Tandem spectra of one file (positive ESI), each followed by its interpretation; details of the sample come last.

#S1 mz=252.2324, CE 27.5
208.2062 100 C14H26N+
252.2324 76 C16H30NO+ precursor
98.9847 45
152.1435 9 C10H18N+
154.1228 7 C9H16NO+
136.1123 6 C9H14N+
57.0708 6 C4H9+
178.1592 4
95.0862 3
81.0707 3
What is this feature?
Likely formula C16H29NO ([M+H]+, ion C16H30NO+).

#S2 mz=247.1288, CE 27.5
86.0971 100 C5H12N+
88.0399 53 C3H6NO2+
132.1021 49 C6H14NO2+
201.1235 35 C9H17N2O3+
141.1022 21 C7H13N2O+
212.0916 15 C10H14NO4+
166.0867 14 C9H12NO2+
110.0240 12 C5H4NO2+
113.1077 11 C6H13N2+
187.1078 11 C8H15N2O3+
What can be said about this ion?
[M+H]+ of C10H18N2O5; a weak lead is aspartylleucine, CC(C)CC(NC(=O)C(N)CC(=O)O)C(=O)O or something close to it.
Candidates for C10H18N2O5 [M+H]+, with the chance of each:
0.65 aspartylleucine, CC(C)CC(NC(=O)C(N)CC(=O)O)C(=O)O
0.08 Asp-Ile, CCC(C)C(NC(=O)C(N)CC(=O)O)C(=O)O
0.27 something else

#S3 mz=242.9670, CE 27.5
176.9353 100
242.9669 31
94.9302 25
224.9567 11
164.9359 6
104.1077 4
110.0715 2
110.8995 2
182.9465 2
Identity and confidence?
Likely inorganic or metal-containing ion.

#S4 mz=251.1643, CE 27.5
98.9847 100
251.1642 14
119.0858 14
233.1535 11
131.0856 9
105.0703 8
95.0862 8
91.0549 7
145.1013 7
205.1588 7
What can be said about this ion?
Composition C15H23O3+; not identified further. Some main peaks are unassigned, so the spectrum may be mixed.

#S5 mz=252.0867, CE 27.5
91.0548 100 C7H7+ benzyl/tropylium
136.0619 88
134.0449 57 C4H8NO4+ (*NC(CC(=O)O)C(=O)O)
88.0399 50 C3H6NO2+
98.9847 40
74.0244 28 C2H4NO2+
116.0346 15 C4H6NO3+
234.1345 14
164.0704 4
234.0765 4
Best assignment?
Likely Phenylacetylaspartic acid, O=C(O)CC(NC(=O)Cc1ccccc1)C(=O)O (C12H13NO5, [M+H]+).
Candidates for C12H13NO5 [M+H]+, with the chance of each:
0.76 Phenylacetylaspartic acid, O=C(O)CC(NC(=O)Cc1ccccc1)C(=O)O
0.24 something else

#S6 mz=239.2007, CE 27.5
95.0861 100 C7H11+
81.0706 90 C6H9+
137.1326 65 C10H17+
107.0861 49 C8H11+
221.1904 47 C15H25O+
69.0708 46 C5H9+
109.1016 45 C8H13+
59.0501 44 C3H7O+
203.1795 42 C15H23+
93.0704 41 C7H9+
Identity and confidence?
Likely formula C15H26O2 ([M+H]+, ion C15H27O2+).

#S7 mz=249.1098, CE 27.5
249.1099 100 C12H18NaO4+ precursor
147.0439 2 C9H7O2+
207.0288 2
179.0345 2
91.0549 2 C7H7+
105.0704 2 C8H9+
107.0862 2 C8H11+
145.1012 2 C11H13+
161.0962 2 C11H13O+
119.0860 2 C9H11+
What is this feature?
Best ion formula, uncertain: C12H18NaO4+.

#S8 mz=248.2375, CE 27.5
248.2374 100 C17H30N+ precursor
124.1123 14 C8H14N+
82.0658 8 C5H8N+
67.0551 7 C5H7+
81.0706 6 C6H9+
95.0861 6 C7H11+
79.0550 5 C6H7+
55.0551 5 C4H7+
93.0704 4 C7H9+
98.0970 3 C6H12N+
What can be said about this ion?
Best ion formula, uncertain: C17H30N+. This spectrum alone may not be enough to confirm it.

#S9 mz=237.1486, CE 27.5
179.1068 100 C11H15O2+
237.1484 100 C14H21O3+ precursor
195.1381 71 C12H19O2+
83.0499 62 C5H7O+
83.0862 57 C6H11+
136.0885 55 C9H12O+•
109.1016 47 C8H13+
55.0552 45 C4H7+
107.0860 41 C8H11+
121.0651 39 C8H9O+
What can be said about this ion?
Likely formula C14H20O3 ([M+H]+, ion C14H21O3+).

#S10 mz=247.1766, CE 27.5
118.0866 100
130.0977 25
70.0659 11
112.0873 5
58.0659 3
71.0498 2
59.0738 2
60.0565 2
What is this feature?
Formula candidates: C10H23N4O3+ (score 0.62, explains 67%). The first would be C10H22N4O3 as [M+H]+. If C10H23N4O3+: fragments: 130.0977 C5H12N3O+, 118.0866 C5H12NO2+, 112.0873 C5H10N3+, 70.0659 C4H8N+. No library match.

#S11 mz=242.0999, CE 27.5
242.1001 100 C9H17NNaO5+ precursor
224.0895 9 C9H15NNaO4+
112.0373 7 C3H7NNaO2+
153.0525 6 C6H10NaO3+
86.0970 2 C5H12N+
98.9756 2
70.0659 1 C4H8N+
116.9863 1
226.9634 1
81.0705 1 C6H9+
Which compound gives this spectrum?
Likely pantothenic acid, CC(C)(CO)C(O)C(=O)NCCC(=O)O (C9H17NO5, [M+Na]+).
Candidates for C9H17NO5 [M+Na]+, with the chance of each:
0.80 pantothenic acid, CC(C)(CO)C(O)C(=O)NCCC(=O)O
0.20 something else

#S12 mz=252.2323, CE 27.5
126.0915 100 C7H12NO+
252.2321 87 C16H30NO+ precursor
98.0969 67 C6H12N+
81.0706 32 C6H9+
98.9846 25
95.0860 18 C7H11+
55.0551 18 C4H7+
67.0550 17 C5H7+
69.0707 12 C5H9+
109.1015 7 C8H13+
What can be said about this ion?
Likely formula C16H29NO ([M+H]+, ion C16H30NO+).

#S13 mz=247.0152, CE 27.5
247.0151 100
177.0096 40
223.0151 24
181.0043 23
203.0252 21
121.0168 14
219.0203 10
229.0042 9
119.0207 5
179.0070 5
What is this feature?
Losses from the precursor: H2O to 229.0042, CO to 219.0203, CO2 to 203.0252. Formula candidates: C8H9Cl2N4O+ (score 0.10, explains 54%). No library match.

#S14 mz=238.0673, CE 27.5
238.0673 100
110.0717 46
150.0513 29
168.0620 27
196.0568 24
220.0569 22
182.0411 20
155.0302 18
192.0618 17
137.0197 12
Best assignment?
Losses from the precursor: H2O to 220.0569, C2H2O to 196.0568, CH2O2 to 192.0618. Formula: undetermined. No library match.

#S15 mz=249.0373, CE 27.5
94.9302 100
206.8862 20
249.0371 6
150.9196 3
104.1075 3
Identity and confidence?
Likely inorganic or metal-containing ion.

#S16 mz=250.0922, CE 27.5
98.9847 100
187.0603 77 C8H11O5+
215.0551 65 C9H11O6+
137.0235 59 C7H5O3+
109.0289 48 C6H5O2+
141.0547 33 C7H9O3+
113.0600 28 C6H9O2+
99.0445 24 C5H7O2+
155.0341 23 C7H7O4+
127.0394 22 C6H7O3+
Which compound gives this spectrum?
Likely formula C9H12O7 ([M+NH4]+, ion C9H16NO7+).

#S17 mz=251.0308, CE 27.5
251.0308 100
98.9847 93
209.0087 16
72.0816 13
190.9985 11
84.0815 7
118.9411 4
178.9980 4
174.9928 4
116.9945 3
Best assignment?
Formula candidates: C8H9ClN4NaO2+ (score 0.11, explains 61%). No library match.

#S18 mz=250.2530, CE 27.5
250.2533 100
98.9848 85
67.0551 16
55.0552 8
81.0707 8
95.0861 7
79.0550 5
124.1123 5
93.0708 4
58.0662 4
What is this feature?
Best ion formula, uncertain: C17H32N+.

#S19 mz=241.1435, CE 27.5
85.0655 100 C5H9O+
149.0963 57 C10H13O+
131.0857 55 C10H11+
145.1013 51 C11H13+
91.0548 50 C7H7+
223.1331 40 C13H19O3+
79.0550 38 C6H7+
191.1068 34 C12H15O2+
105.0704 30 C8H9+
93.0705 25 C7H9+
Identity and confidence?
Likely formula C13H20O4 ([M+H]+, ion C13H21O4+).
Candidates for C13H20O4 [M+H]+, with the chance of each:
0.22 methyl tuberonate, COC(=O)CC1CCC(=O)C1CC=CCCO
0.78 something else

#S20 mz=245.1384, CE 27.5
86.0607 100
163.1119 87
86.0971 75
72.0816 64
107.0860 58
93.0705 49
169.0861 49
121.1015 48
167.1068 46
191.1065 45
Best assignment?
Losses from the precursor: 3 H2O to 191.1065. By mass alone: 169.0861 C9H13O3+, 121.1015 C9H13+, 107.0860 C8H11+, 93.0705 C7H9+, 86.0971 C5H12N+. Often a marker: 86.0971 (leucine or isoleucine immonium); isomers are possible. Formula: undetermined. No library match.

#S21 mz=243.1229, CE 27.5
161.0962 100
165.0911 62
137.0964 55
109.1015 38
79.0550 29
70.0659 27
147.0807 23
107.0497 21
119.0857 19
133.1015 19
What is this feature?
By mass alone: 137.0964 C9H13O+, 133.1015 C10H13+, 119.0857 C9H11+, 109.1015 C8H13+, 107.0497 C7H7O+. Formula: undetermined. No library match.

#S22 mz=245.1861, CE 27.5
86.0971 100 C5H12N+
86.0608 5 C4H8NO+
132.1021 4 C6H14NO2+
245.1861 3 C12H25N2O3+ precursor
199.1806 3
What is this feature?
[M+H]+ of C12H24N2O3; a weak lead is H-Leu-Ile-OH, CCC(C)C(NC(=O)C(N)CC(C)C)C(=O)O or something close to it.
Candidates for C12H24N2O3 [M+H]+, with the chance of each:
0.06 Isoleucylisoleucine, CCC(C)C(N)C(=O)NC(C(=O)O)C(C)CC
0.05 Leucylleucine, CC(C)CC(N)C(=O)NC(CC(C)C)C(=O)O
0.05 H-Leu-Ile-OH, CCC(C)C(NC(=O)C(N)CC(C)C)C(=O)O
0.04 H-Ile-Leu-OH, CCC(C)C(N)C(=O)NC(CC(C)C)C(=O)O
0.80 something else

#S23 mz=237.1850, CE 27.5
81.0707 100 C6H9+
163.0392 77
191.0341 76
151.1120 58 C10H15O+
99.0810 53 C6H11O+
133.1014 47 C10H13+
71.0501 35 C4H7O+
219.0291 34
79.0550 33 C6H7+
127.1122 32 C8H15O+
Which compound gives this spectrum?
Likely formula C15H24O2 ([M+H]+, ion C15H25O2+).

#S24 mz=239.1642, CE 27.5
59.0500 100 C3H7O+
151.0755 15 C9H11O2+
239.1634 13 C14H23O3+ precursor
123.0807 12 C8H11O+
207.1383 4 C13H19O2+
95.0861 3
105.0703 2
189.1274 2
Annotation?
Likely formula C14H22O3 ([M+H]+, ion C14H23O3+).

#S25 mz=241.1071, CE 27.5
83.0499 100 C5H7O+
113.0601 63 C6H9O2+
71.0500 55 C4H7O+
111.0445 29 C6H7O2+
67.0551 18 C5H7+
55.0552 17 C4H7+
95.0497 15 C6H7O+
83.0608 14
99.0446 11 C5H7O2+
101.0602 8 C5H9O2+
What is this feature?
Likely formula C12H16O5 ([M+H]+, ion C12H17O5+).

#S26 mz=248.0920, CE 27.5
202.0864 100 C12H12NO2+
120.0811 52 C8H10N+
103.0547 49 C8H7+
184.0759 18 C12H10NO+
174.0915 14 C11H12NO+
156.0809 14 C11H10N+
131.0493 14 C9H7O+
107.0496 11 C7H7O+
91.0548 11 C7H7+
55.0187 10 C3H3O+
Which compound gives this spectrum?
Tentatively N-succinyl-phenylalanine, O=C(O)CCC(=O)NC(Cc1ccccc1)C(=O)O (C13H15NO5, [M+H-H2O]+).
Candidates, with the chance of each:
0.53 N-succinyl-phenylalanine, O=C(O)CCC(=O)NC(Cc1ccccc1)C(=O)O as [M+H-H2O]+
0.10 2-(2,5-dioxopyrrolidin-1-yl)-3-phenylpropanoic acid, O=C(O)C(Cc1ccccc1)N1C(=O)CCC1=O as [M+H]+
0.37 something else

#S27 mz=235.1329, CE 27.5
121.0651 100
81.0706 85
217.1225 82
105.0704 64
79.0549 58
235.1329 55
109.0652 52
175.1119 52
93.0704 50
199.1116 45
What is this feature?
Losses from the precursor: H2O to 217.1225, 2 H2O to 199.1116, C2H4O2 to 175.1119. By mass alone: 121.0651 C8H9O+, 109.0652 C7H9O+, 105.0704 C8H9+, 93.0704 C7H9+. Formula: undetermined. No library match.

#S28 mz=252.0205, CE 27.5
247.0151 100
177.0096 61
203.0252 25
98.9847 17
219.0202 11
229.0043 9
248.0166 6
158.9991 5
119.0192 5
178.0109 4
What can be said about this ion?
Likely metal adduct ion.

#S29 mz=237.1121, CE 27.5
219.1017 100 C13H15O3+
191.0341 88
163.0392 46 C9H7O3+
189.0908 42 C12H13O2+
159.0807 33 C11H11O+
151.1119 29 C10H15O+
131.0859 28 C10H11+
129.0700 26 C10H9+
174.0678 26 C11H10O2+•
219.0290 21
Annotation?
Likely formula C13H16O4 ([M+H]+, ion C13H17O4+).

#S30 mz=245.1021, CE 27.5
139.0390 100 C7H7O3+
111.0444 50 C6H7O2+
171.0653 42 C8H11O4+
156.0412 29 C7H8O4+•
124.0760 27
245.1014 16 C11H17O6+ precursor
170.0576 13 C8H10O4+•
65.0394 13 C5H5+
83.0499 7 C5H7O+
169.0496 6 C8H9O4+
Annotation?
Likely formula C11H16O6 ([M+H]+, ion C11H17O6+).
Candidates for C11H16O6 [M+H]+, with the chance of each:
0.14 3-(4-hydroxy-3,5-dimethoxyphenoxy)propane-1,2-diol, COc1cc(OCC(O)CO)cc(OC)c1O
0.03 COc1cc(O)cc(OC)c1OCC(O)CO (in silico)
0.83 something else

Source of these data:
Organism listed for the study: Persicaria chinensis
Instrument: Q Exactive
Title: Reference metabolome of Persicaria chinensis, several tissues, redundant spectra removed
